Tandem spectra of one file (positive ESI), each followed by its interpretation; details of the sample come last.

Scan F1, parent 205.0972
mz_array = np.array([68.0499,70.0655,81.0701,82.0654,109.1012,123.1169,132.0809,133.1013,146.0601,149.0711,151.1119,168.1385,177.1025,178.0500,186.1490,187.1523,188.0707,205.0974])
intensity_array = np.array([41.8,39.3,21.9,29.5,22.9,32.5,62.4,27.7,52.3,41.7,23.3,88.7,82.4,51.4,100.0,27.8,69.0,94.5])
label = ["C4H6N+","C4H8N+","C6H9+","C5H8N+","C8H13+ (loss of C3N2O2)","","C9H10N+ (loss of C2H3NO2)","C10H13+ (loss of CN2O2)","C9H8NO+ (loss of C2H5NO)","C8H9N2O+ (loss of C3H4O)","","","C10H13N2O+ (loss of CO)","","","","C11H10NO2+ (loss of NH3)","C11H13N2O2+ (precursor)"]
Assignment: Ion C11H13N2O2+, likely [M+H]+ of C11H12N2O2; structure open. Estimated probability 0.76. tR 92 s.
Possible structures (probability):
Tryptophan, NC(Cc1c[nH]c2ccccc12)C(=O)O as [M+H]+ (0.08)
Glycyl-phenylalanine, NCC(=O)NC(Cc1ccccc1)C(=O)O as [M+H-H2O]+ (0.05)
other (0.87)

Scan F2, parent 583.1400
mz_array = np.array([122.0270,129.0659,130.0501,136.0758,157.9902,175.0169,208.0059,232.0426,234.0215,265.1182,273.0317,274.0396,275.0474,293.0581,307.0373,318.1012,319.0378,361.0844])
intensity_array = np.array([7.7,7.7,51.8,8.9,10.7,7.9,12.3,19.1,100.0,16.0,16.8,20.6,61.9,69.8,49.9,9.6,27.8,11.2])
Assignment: Low-mass fragments fit 130.0501 C5H8NO3+, 129.0659 C5H9N2O2+. tR 100 s.

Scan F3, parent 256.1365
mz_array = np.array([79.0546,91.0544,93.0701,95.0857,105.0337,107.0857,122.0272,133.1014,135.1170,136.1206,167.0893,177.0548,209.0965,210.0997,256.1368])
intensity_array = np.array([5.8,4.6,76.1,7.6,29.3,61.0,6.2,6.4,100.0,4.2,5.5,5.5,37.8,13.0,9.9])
label = ["C6H7+","C7H7+","C7H9+","C7H11+","C7H5O+","C8H11+","C3H8NO2S+","C10H13+","C10H15+","","C10H15S+ (loss of C3H7NO2)","","","","C13H22NO2S+ (precursor)"]
Assignment: Ion formula probably C13H22NO2S+. Estimated probability 0.78. tR 106 s.

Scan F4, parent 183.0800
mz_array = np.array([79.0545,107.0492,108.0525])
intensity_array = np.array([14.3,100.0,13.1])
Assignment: Ranked ion formulas (unconfirmed): C13H11O+, score 0.74. Assuming C13H11O+: fragment formulas: 107.0492 C7H7O+, 79.0545 C6H7+. tR 106 s.

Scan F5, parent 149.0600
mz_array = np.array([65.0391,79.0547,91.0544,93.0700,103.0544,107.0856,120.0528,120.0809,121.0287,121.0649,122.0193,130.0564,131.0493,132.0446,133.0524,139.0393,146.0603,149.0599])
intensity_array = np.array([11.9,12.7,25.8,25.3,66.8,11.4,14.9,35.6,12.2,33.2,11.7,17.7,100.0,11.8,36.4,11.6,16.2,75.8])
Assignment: Precursor loses H2O to 131.0493, CO to 121.0649, C2H4 to 121.0287, CH2O2 to 103.0544. Low-mass fragments fit 103.0544 C8H7+, 93.0700 C7H9+, 91.0544 C7H7+, 79.0547 C6H7+, 65.0391 C5H5+. Often a marker: 91.0544 (benzyl or tropylium); isomers are possible. tR 112 s.

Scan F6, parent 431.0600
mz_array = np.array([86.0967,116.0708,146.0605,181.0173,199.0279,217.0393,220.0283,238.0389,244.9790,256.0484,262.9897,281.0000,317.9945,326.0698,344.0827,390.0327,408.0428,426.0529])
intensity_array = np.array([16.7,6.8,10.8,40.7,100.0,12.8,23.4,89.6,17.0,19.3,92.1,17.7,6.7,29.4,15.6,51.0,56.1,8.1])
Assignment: Low-mass fragments fit 116.0708 C5H10NO2+, 86.0967 C5H12N+. Often a marker: 86.0967 (leucine or isoleucine immonium); isomers are possible. tR 114 s.

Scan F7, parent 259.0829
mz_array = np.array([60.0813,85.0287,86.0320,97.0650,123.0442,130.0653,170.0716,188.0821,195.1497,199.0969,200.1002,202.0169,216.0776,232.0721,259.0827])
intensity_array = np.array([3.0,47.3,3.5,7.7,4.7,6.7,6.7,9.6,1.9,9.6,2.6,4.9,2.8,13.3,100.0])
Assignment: Precursor loses HCN to 232.0721. Ranked ion formulas (unconfirmed): C12H11N4O3+, score 0.60. The first would be C12H10N4O3 as [M+H]+. Assuming C12H11N4O3+: main product ions: 232.0721 C11H10N3O3+, 216.0776 C11H10N3O2+, 188.0821 C10H10N3O+, 170.0716 C10H8N3+, 130.0653 C9H8N+, 123.0442 C7H7O2+, 85.0287 C4H5O2+. tR 116 s.

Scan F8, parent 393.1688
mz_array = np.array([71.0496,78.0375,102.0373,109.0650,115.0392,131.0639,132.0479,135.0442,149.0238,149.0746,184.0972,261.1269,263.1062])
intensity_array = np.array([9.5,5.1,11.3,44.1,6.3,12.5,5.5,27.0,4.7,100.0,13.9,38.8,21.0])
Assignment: Precursor loses C5H8O4 to 261.1269. Ranked ion formulas (unconfirmed): C16H29N2O7S+, score 0.57. The first would be C16H28N2O7S as [M+H]+. Assuming C16H29N2O7S+: fragment formulas: 263.1062 C10H19N2O4S+, 261.1269 C11H21N2O3S+, 184.0972 C9H14NO3+, 149.0746 C5H13N2OS+, 149.0238 C8H5O3+, 135.0442 C8H7O2+, 132.0479 C5H10NOS+, 131.0639 C5H11N2S+, 115.0392 C5H7O3+, 109.0650 C7H9O+, 102.0373 C4H8NS+, 78.0375 C2H8NS+, 71.0496 C4H7O+. tR 122 s.

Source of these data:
Organism or sample type: Homo sapiens
MS platform: Q Exactive
Preparation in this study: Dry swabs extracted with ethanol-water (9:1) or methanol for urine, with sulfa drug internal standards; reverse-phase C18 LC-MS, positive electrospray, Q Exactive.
Method: C18 positive ESI, Q Exactive
Clinical group: healthy
Extract: methanol
Material: urine
Study: Amerindians UrbanizationGradient
Accession: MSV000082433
